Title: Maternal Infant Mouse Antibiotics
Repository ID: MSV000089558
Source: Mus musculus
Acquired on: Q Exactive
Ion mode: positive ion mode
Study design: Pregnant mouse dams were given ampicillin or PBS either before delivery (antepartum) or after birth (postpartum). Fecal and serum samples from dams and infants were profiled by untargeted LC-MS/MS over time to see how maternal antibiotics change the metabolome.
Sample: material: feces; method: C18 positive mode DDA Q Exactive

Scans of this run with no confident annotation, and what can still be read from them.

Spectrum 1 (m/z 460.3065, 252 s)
**top** 147.1171 [C11H15+],149.0964 [C10H13O+],189.1276 [C13H17O+],325.2529 [C23H33O+ (C4H9NO4 lost)]
**high** 81.0702 [C6H9+],90.0551 [C3H8NO2+],95.0856 [C7H11+],107.0857 [C8H11+],109.1014 [C8H13+],121.1014,125.0962 [C8H13O+],133.1015,135.0806 [C9H11O+],136.0620,145.1015 [C11H13+],151.0756 [C9H11O2+],161.1327 [C12H17+],175.1120 [C12H15O+],190.1310,191.1068 [C12H15O2+],203.1432 [C14H19O+],371.2588 [C24H35O3+ (C3H7NO2 lost)]
Assignment: Tentative composition C27H42NO5+.

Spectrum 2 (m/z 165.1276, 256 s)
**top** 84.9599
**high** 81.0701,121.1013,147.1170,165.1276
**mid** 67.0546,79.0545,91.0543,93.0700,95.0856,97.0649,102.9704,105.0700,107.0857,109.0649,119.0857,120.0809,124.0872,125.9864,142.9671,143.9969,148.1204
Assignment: The ion is C11H17O+.

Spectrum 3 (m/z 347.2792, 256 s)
**top** 60.0449,67.0546 [C5H7+],81.0701 [C6H9+],95.0856 [C7H11+],109.1013 [C8H13+],279.2322 [C18H31O2+ (CH8O3 lost)]
**high** 69.0703 [C5H9+],83.0857 [C6H11+],91.0542 [C7H7+],93.0699 [C7H9+],97.1013 [C7H13+],107.0856 [C8H11+],121.1013,123.1169 [C9H15+],135.1170,201.1638,219.1745,261.2215 [C18H29O+ (CH10O4 lost)],277.2165 [C18H29O2+ (CH10O3 lost)],295.2271 [C18H31O3+ (CH8O2 lost)],310.3108,328.3214
Assignment: Likely formula C19H38O5 ([M+H]+, ion C19H39O5+). Class: Fatty Acyls.

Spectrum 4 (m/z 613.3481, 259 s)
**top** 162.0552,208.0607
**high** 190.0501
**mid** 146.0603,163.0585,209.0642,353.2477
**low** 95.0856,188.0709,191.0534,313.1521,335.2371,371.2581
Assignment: No formula scored well. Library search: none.

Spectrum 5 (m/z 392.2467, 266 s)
**top** 67.0546 [C5H7+],81.0701 [C6H9+],95.0856 [C7H11+]
**high** 109.1013 [C8H13+],121.1013,123.1169 [C9H15+],137.1327 [C10H17+],243.2110 [C18H27+ (CH11NO5S lost)],293.2477 [C19H33O2+ (H5NO3S lost)]
**mid** 69.0702 [C5H9+],79.0545 [C6H7+],83.0857 [C6H11+],93.0700 [C7H9+],107.0856 [C8H11+],131.0857 [C10H11+],135.1170,149.1327 [C11H17+],159.1170 [C12H15+],161.1327 [C12H17+],173.1326 [C13H17+],261.2216 [C18H29O+ (CH9NO4S lost)],294.2512
Assignment: Likely formula C19H34O5S ([M+NH4]+, ion C19H38NO5S+).

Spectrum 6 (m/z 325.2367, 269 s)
**top** 81.0702 [C6H9+],95.0857 [C7H11+],98.9843,107.0856 [C8H11+]
**high** 67.0547 [C5H7+],69.0703 [C5H9+],79.0545 [C6H7+],83.0858 [C6H11+],93.0700 [C7H9+],97.1014 [C7H13+],109.1014 [C8H13+],111.0806 [C7H11O+],119.0857 [C9H11+],121.1013,123.1169 [C9H15+],125.0963 [C8H13O+],133.1014,135.1170,147.1171 [C11H15+ (C8H18O4 lost)],275.2010 [C18H27O2+ (CH6O2 lost)],277.2167 [C18H29O2+ (CH4O2 lost)],325.2356 [C19H33O4+ precursor]
Assignment: Tentative composition C19H33O4+. This scan alone may not settle the call.

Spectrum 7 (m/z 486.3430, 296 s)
**top** 62.0605 [C2H8NO+]
**high** 299.2585 [C18H35O3+ (C8H13NO4 lost)],324.2902 [C20H38NO2+ (C6H10O5 lost)]
**mid** 67.0547 [C5H7+],69.0703 [C5H9+],81.0702 [C6H9+],86.0966 [C5H12N+],95.0857 [C7H11+],107.0857 [C8H11+],109.1014 [C8H13+],121.1013,132.1021 [C6H14NO2+],133.1014,264.2688 [C18H34N+],325.2935
**low** 83.0859,93.0701,123.1170,135.1170,147.1171,306.2793,307.2638
Assignment: Tentative composition C26H48NO7+.
Candidates for C26H47NO7 [M+H]+, with the chance of each: CCCCCC=CCC=CCCCCCCCC(=O)NCCOC1OC(CO)C(O)C(O)C1O (in silico) (7%); CCCCCC=CCC=CCCCCCCCC(=O)N(CCO)C1OC(CO)C(O)C(O)C1O (in silico) (5%); other (88%)

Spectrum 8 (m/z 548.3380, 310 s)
**top** 67.0547 [C5H7+],81.0701 [C6H9+],95.0857 [C7H11+],109.1013 [C8H13+],245.2267 [C18H29+],256.2639 [C16H34NO+],263.2372 [C18H31O+]
**high** 69.0703 [C5H9+],83.0858 [C6H11+],89.0598,93.0701 [C7H9+],104.1072 [C5H14NO+],107.0856 [C8H11+],121.1013,123.1170 [C9H15+],133.0321 [C5H9O2S+],133.1013,147.1170 [C11H15+],149.1326 [C11H17+],161.1328 [C12H17+],175.1483 [C13H19+],337.2742 [C21H37O3+]
Assignment: Tentative composition C26H50N3O7S+. This scan alone may not settle the call.

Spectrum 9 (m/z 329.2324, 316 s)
**top** 67.0546 [C5H7+],81.0701 [C6H9+],95.0856 [C7H11+],109.1013 [C8H13+],201.1639 [C15H21+ (C3H12O5 lost)],219.1747 [C15H23O+ (C3H10O4 lost)]
**high** 69.0703 [C5H9+],83.0857 [C6H11+],93.0700 [C7H9+],97.1014 [C7H13+],107.0857 [C8H11+],119.0857 [C9H11+],121.1013,123.1170 [C9H15+],133.1014,135.1170,139.0756 [C8H11O2+ (C10H22O3 lost)],147.1170 [C11H15+ (C7H18O5 lost)],161.1327 [C12H17+ (C6H16O5 lost)],251.2009 [C16H27O2+ (C2H6O3 lost)],279.2322,310.3108
Assignment: Likely formula C18H32O5 ([M+H]+, ion C18H33O5+).

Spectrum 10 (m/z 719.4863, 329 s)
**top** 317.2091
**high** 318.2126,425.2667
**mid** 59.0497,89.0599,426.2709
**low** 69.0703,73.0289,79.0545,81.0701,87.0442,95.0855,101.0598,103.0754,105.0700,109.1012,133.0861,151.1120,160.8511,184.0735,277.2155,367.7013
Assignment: Low-mass fragments fit 89.0599 C4H9O2+, 59.0497 C3H7O+. No formula scored well. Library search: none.

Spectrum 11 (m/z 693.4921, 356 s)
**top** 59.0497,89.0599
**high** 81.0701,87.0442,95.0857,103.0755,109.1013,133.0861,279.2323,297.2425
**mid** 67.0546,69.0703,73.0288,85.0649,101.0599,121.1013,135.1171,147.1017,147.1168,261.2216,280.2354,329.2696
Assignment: Low-mass fragments fit 147.1168 C11H15+, 147.1017 C7H15O3+, 109.1013 C8H13+, 103.0755 C5H11O2+, 101.0599 C5H9O2+, 95.0857 C7H11+, 89.0599 C4H9O2+, 87.0442 C4H7O2+, 85.0649 C5H9O+, 81.0701 C6H9+, 73.0288 C3H5O2+, 69.0703 C5H9+, 67.0546 C5H7+, 59.0497 C3H7O+. Possible markers: 89.0599 (polyethylene glycol unit). Candidate ion formulas, none certain: C38H70NaO9+, score 0.12. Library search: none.

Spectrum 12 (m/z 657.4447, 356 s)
**top** 196.1334 [C11H18NO2+],359.1965 [C20H27N2O4+]
**high** 59.0497 [C3H7O+],86.0966 [C5H12N+],89.0599,133.0862,214.1440 [C11H20NO3+],360.1995
**mid** 67.0547 [C5H7+],69.0703 [C5H9+],73.0288 [C3H5O2+],81.0701 [C6H9+],87.0443 [C4H7O2+],95.0857 [C7H11+],101.0599 [C5H9O2+],103.0755 [C5H11O2+],135.1170,147.1019 [C7H15O3+],147.1171 [C11H15+],186.1489 [C10H20NO2+],197.1365,277.2163 [C18H29O2+]
Assignment: [M+NH4]+ of C33H57N3O9; probably Enniatin B, CC(C)C1OC(=O)C(C(C)C)N(C)C(=O)C(C(C)C)OC(=O)C(C(C)C)N(C)C(=O)C(C(C)C)OC(=O)C(C(C)C)N(C)C1=O or a near isomer. This scan alone may not settle the call.
Candidates for C33H57N3O9 [M+NH4]+, with the chance of each: Enniatin B, CC(C)C1OC(=O)C(C(C)C)N(C)C(=O)C(C(C)C)OC(=O)C(C(C)C)N(C)C(=O)C(C(C)C)OC(=O)C(C(C)C)N(C)C1=O (25%); other (75%)

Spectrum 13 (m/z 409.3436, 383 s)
**top** 70.0656 [C4H8N+]
**high** 89.0599,113.0000,151.0757 [C9H11O2+],169.0262
**mid** 57.0704 [C4H9+],69.0703 [C5H9+],71.0859 [C5H11+],81.0702 [C6H9+],83.0858 [C6H11+],95.0857 [C7H11+],97.1013 [C7H13+],109.1013 [C8H13+],123.1171 [C9H15+],127.0391 [C6H7O3+],133.0860,135.1171,191.1068 [C12H15O2+],195.1229,280.2639 [C18H34NO+ (C6H11NO2 lost)],308.2588 [C19H34NO2+ (C5H11NO lost)],409.3463 [C24H45N2O3+ precursor]
Assignment: Tentative composition C24H45N2O3+. Class: Carboxylic acids and derivatives.

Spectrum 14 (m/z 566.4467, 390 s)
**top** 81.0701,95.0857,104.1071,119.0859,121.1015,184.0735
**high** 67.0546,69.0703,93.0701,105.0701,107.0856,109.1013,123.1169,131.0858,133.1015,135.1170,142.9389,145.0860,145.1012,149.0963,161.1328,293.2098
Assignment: Low-mass fragments fit 161.1328 C12H17+, 149.0963 C10H13O+, 145.1012 C11H13+, 145.0860 C7H13O3+, 131.0858 C10H11+, 123.1169 C9H15+, 119.0859 C9H11+, 109.1013 C8H13+, 107.0856 C8H11+, 105.0701 C8H9+, 104.1071 C5H14NO+, 95.0857 C7H11+, 93.0701 C7H9+, 81.0701 C6H9+, 69.0703 C5H9+, 67.0546 C5H7+. Possible markers: 104.1071 (choline). No formula scored well. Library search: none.

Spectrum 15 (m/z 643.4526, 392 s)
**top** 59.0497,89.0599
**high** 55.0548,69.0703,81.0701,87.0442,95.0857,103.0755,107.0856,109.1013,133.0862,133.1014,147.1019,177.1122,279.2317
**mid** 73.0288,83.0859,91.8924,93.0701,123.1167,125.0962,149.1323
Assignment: Low-mass fragments fit 149.1323 C11H17+, 147.1019 C7H15O3+, 125.0962 C8H13O+, 123.1167 C9H15+, 109.1013 C8H13+, 107.0856 C8H11+, 103.0755 C5H11O2+, 95.0857 C7H11+, 93.0701 C7H9+, 89.0599 C4H9O2+, 87.0442 C4H7O2+, 83.0859 C6H11+, 81.0701 C6H9+, 73.0288 C3H5O2+, 69.0703 C5H9+, 59.0497 C3H7O+, 55.0548 C4H7+. Possible markers: 89.0599 (polyethylene glycol unit). Candidate ion formulas, none certain: C34H63N2O9+, score 0.15. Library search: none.

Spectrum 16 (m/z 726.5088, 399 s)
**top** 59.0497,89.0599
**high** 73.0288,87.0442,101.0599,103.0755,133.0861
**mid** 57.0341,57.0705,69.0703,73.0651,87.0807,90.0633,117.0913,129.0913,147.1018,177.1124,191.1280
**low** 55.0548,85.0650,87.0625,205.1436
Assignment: Low-mass fragments fit 147.1018 C7H15O3+, 103.0755 C5H11O2+, 101.0599 C5H9O2+, 89.0599 C4H9O2+, 87.0442 C4H7O2+, 73.0651 C4H9O+, 73.0288 C3H5O2+, 59.0497 C3H7O+. Possible markers: 89.0599 (polyethylene glycol unit). Candidate ion formulas, none certain: C40H73NO8P+, score 0.36. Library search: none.

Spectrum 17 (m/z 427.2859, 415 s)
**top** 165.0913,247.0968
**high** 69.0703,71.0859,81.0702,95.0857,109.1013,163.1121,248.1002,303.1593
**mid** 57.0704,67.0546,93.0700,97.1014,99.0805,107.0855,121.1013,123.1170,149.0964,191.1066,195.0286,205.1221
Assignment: Low-mass fragments fit 165.0913 C10H13O2+, 163.1121 C11H15O+, 149.0964 C10H13O+, 123.1170 C9H15+, 109.1013 C8H13+, 107.0855 C8H11+, 99.0805 C6H11O+, 97.1014 C7H13+, 95.0857 C7H11+, 93.0700 C7H9+, 81.0702 C6H9+, 71.0859 C5H11+, 69.0703 C5H9+, 67.0546 C5H7+, 57.0704 C4H9+. Candidate ion formulas, none certain: C27H39O4+, score 0.37. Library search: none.

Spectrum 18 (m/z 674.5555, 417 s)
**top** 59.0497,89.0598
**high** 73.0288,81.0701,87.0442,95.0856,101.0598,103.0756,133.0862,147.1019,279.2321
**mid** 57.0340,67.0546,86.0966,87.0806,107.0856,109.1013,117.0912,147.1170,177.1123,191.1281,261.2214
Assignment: Low-mass fragments fit 147.1170 C11H15+, 147.1019 C7H15O3+, 117.0912 C6H13O2+, 109.1013 C8H13+, 107.0856 C8H11+, 103.0756 C5H11O2+, 101.0598 C5H9O2+, 95.0856 C7H11+, 89.0598 C4H9O2+, 87.0806 C5H11O+, 87.0442 C4H7O2+, 86.0966 C5H12N+, 81.0701 C6H9+, 73.0288 C3H5O2+, 67.0546 C5H7+, 59.0497 C3H7O+, 57.0340 C3H5O+. Possible markers: 89.0598 (polyethylene glycol unit). Candidate ion formulas, none certain: C38H76NO8+, score 0.37. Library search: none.

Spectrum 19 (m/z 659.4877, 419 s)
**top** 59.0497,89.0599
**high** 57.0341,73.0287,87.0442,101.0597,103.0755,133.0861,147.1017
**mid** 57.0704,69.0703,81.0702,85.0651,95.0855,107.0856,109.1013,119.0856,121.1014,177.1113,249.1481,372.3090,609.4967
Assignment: Low-mass fragments fit 147.1017 C7H15O3+, 119.0856 C9H11+, 109.1013 C8H13+, 107.0856 C8H11+, 103.0755 C5H11O2+, 101.0597 C5H9O2+, 95.0855 C7H11+, 89.0599 C4H9O2+, 87.0442 C4H7O2+, 85.0651 C5H9O+, 81.0702 C6H9+, 73.0287 C3H5O2+, 69.0703 C5H9+, 59.0497 C3H7O+, 57.0704 C4H9+. Possible markers: 89.0599 (polyethylene glycol unit). No formula scored well. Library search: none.

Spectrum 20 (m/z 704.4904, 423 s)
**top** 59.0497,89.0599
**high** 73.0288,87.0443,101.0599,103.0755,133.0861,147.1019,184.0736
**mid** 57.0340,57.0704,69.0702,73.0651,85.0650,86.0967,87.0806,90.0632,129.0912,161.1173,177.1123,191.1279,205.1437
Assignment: Low-mass fragments fit 147.1019 C7H15O3+, 103.0755 C5H11O2+, 101.0599 C5H9O2+, 89.0599 C4H9O2+, 87.0806 C5H11O+, 87.0443 C4H7O2+, 86.0967 C5H12N+, 73.0651 C4H9O+, 73.0288 C3H5O2+, 59.0497 C3H7O+, 57.0704 C4H9+, 57.0340 C3H5O+. Possible markers: 89.0599 (polyethylene glycol unit). No formula scored well. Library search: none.

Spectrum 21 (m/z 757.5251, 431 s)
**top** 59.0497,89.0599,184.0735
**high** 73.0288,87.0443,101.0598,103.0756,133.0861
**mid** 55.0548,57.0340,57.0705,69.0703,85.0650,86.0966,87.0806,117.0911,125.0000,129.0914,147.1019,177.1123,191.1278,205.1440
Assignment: Candidate ion formulas, none certain: C45H73O9+, score 0.78. If right, neutral C45H72O9, [M+H]+. Under C45H73O9+: peaks explained: 205.1440 C10H21O4+, 191.1278 C9H19O4+, 147.1019 C7H15O3+, 129.0914 C7H13O2+, 117.0911 C6H13O2+, 103.0756 C5H11O2+, 101.0598 C5H9O2+, 87.0806 C5H11O+, 87.0443 C4H7O2+, 85.0650 C5H9O+, 73.0288 C3H5O2+, 69.0703 C5H9+, 59.0497 C3H7O+, 57.0705 C4H9+, 57.0340 C3H5O+, 55.0548 C4H7+. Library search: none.

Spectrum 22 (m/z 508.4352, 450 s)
**top** 127.0755 [C7H11O2+],139.0755 [C8H11O2+],463.3787 [C29H51O4+ (C2H7N lost)]
**high** 57.0704 [C4H9+],69.0703 [C5H9+],71.0859 [C5H11+],85.1014 [C6H13+],95.0856 [C7H11+],177.0912 [C11H13O2+],445.3669 [C29H49O3+ (C2H9NO lost)],464.3824
**mid** 81.0701 [C6H9+],83.0858 [C6H11+],97.1011 [C7H13+],107.0855 [C8H11+],109.0648 [C7H9O+],125.0598 [C7H9O2+],151.0756 [C9H11O2+],167.0705 [C9H11O3+],319.2997 [C22H39O+ (C9H19NO3 lost)],347.3317 [C24H43O+ (C7H15NO3 lost)],417.3716
Assignment: Tentative composition C31H58NO4+.
